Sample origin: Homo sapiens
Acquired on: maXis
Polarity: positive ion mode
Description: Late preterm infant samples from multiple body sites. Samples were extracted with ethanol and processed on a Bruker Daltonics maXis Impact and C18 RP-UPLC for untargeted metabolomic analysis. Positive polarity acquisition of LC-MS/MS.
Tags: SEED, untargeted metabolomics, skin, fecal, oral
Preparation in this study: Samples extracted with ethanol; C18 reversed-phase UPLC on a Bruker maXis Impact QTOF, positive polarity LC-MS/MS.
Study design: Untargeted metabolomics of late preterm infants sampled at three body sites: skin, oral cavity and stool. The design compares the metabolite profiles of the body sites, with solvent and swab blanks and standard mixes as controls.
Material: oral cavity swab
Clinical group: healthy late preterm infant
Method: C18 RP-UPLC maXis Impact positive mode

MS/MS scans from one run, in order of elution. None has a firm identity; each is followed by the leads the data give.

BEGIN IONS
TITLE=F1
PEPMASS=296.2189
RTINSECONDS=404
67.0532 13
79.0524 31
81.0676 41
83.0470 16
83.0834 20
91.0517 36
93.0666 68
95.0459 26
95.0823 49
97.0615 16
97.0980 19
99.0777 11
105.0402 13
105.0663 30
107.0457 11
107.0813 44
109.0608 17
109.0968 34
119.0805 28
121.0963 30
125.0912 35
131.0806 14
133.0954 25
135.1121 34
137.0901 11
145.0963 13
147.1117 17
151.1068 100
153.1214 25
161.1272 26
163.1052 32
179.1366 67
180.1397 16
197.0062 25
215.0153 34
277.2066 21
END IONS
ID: Composition C17H30NO3+; not identified further. Much of the strong signal is not assigned to this ion.

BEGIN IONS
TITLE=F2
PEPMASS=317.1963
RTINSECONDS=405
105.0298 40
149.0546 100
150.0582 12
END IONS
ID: Ion formula probably C16H29O6+. Possibly formed in the source. Much of the strong signal is not assigned to this ion.

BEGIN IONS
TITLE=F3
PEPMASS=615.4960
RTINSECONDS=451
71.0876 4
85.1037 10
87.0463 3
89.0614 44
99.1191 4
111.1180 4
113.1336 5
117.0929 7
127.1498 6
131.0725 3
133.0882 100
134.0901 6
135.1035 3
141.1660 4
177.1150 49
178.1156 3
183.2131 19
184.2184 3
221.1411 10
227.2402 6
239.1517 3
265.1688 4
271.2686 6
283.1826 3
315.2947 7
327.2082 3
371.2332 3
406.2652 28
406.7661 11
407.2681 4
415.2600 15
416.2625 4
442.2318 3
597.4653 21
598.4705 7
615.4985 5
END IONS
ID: Fragments with one fitting formula: 127.1498 C9H19+, 113.1336 C8H17+, 89.0614 C4H9O2+. Often a marker: 89.0614 (polyethylene glycol unit); isomers are possible. Ranked ion formulas (unconfirmed): C34H67N2O7+ (score 0.32, explains 85%). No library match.

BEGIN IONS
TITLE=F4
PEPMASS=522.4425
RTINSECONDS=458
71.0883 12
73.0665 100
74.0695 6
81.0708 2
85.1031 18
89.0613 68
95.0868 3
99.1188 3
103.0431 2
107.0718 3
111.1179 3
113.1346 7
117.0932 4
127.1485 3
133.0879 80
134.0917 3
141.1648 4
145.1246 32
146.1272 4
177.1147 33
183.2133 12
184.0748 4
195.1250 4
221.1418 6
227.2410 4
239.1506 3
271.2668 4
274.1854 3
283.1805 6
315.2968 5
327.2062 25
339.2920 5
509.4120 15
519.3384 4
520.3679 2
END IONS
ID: Fragments with one fitting formula: 145.1246 C8H17O2+, 113.1346 C8H17+, 89.0613 C4H9O2+, 85.1031 C6H13+. Often a marker: 89.0613 (polyethylene glycol unit); isomers are possible. No confident formula. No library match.

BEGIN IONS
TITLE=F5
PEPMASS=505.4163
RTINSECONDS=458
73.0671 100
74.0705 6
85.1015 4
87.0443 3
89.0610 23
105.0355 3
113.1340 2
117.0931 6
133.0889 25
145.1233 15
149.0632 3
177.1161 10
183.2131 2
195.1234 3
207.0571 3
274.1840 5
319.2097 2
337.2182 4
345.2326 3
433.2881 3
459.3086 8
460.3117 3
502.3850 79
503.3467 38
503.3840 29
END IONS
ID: Fragments with one fitting formula: 117.0931 C6H13O2+, 89.0610 C4H9O2+. Often a marker: 89.0610 (polyethylene glycol unit); isomers are possible. No confident formula. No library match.

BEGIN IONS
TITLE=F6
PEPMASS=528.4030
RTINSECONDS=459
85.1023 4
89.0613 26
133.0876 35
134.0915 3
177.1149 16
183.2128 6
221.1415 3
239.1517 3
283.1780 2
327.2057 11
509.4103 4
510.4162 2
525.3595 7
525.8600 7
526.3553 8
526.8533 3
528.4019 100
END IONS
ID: Fragments with one fitting formula: 89.0613 C4H9O2+, 85.1023 C6H13+. Often a marker: 89.0613 (polyethylene glycol unit); isomers are possible. No confident formula. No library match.

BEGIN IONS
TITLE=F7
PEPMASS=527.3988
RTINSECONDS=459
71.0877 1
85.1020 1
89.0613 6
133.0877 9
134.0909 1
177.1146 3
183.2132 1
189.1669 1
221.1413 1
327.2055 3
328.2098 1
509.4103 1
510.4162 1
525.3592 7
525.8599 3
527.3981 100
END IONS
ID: Fragments with one fitting formula: 89.0613 C4H9O2+, 85.1020 C6H13+. Often a marker: 89.0613 (polyethylene glycol unit); isomers are possible. No confident formula. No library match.

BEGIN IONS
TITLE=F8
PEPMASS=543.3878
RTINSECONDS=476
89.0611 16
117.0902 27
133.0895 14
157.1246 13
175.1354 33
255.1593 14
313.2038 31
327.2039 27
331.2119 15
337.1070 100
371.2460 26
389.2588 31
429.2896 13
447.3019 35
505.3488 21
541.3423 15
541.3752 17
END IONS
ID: Fragments with one fitting formula: 157.1246 C9H17O2+, 89.0611 C4H9O2+. Often a marker: 89.0611 (polyethylene glycol unit); isomers are possible. No confident formula. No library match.

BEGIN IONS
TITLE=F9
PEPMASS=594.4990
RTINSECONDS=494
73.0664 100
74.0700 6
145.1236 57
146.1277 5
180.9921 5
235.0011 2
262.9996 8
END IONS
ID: Ion C32H68NO8+, likely [M+NH4]+ of C32H64O8; structure open. Confidence 0.73.
Possible structures for C32H64O8 [M+NH4]+ (probability): 1,6,11,16,21,26,31,36-octaoxacyclotetracontane, C1CCOCCCCOCCCCOCCCCOCCCCOCCCCOCCCCOCCCCOC1 (49%); none of these (51%)

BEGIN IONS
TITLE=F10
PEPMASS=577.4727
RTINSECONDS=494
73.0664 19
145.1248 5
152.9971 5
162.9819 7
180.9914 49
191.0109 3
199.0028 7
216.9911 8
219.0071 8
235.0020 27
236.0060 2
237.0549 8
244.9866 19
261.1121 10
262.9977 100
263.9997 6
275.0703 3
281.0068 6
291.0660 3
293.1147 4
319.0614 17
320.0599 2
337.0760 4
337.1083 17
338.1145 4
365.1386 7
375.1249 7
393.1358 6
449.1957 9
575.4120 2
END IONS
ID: Ion formula probably C32H65O8+. Another ion of the same compound would help confirm this.

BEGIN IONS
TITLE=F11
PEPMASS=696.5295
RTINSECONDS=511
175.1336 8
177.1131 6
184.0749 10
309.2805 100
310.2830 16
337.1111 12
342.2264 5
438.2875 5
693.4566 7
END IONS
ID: [M+NH4]+ of C36H70O11; a weak lead is CCCCCCCCC=CCCCCCCCC(=O)OCCOCCOCCOCCOCCOCCOCCOCCOCCO or something close to it. Confidence 0.52.
Possible structures for C36H70O11 [M+NH4]+ (probability): CCCCCCCCC=CCCCCCCCC(=O)OCCOCCOCCOCCOCCOCCOCCOCCOCCO (52%); none of these (48%)

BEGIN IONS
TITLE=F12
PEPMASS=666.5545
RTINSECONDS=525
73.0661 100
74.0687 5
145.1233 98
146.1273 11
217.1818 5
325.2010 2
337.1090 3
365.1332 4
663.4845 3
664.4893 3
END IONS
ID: Ranked ion formulas (unconfirmed): C36H76NO9+ (score 0.40, explains 76%). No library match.

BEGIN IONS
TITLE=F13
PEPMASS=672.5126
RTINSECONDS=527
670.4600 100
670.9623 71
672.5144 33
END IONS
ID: Ion formula probably C37H72N2O6P+. What was isolated is the M+1 isotope of that ion.

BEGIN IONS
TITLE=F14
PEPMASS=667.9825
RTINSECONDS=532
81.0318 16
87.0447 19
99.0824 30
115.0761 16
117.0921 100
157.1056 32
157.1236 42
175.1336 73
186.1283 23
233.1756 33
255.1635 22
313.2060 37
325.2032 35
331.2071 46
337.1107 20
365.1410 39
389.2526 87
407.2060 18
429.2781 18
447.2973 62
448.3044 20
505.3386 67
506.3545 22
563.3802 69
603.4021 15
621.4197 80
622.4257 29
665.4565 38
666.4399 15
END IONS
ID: Fragments with one fitting formula: 99.0824 C6H11O+, 87.0447 C4H7O2+. No confident formula. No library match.

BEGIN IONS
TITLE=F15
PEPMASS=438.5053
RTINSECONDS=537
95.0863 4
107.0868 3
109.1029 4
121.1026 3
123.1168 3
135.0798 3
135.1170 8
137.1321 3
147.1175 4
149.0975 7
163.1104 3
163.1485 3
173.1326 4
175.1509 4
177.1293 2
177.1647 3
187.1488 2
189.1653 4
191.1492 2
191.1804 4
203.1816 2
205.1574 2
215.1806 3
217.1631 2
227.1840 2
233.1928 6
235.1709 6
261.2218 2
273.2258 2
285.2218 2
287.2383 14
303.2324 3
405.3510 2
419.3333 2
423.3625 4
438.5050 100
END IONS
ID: Fragments with one fitting formula: 121.1026 C9H13+, 109.1029 C8H13+, 107.0868 C8H11+. No confident formula. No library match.
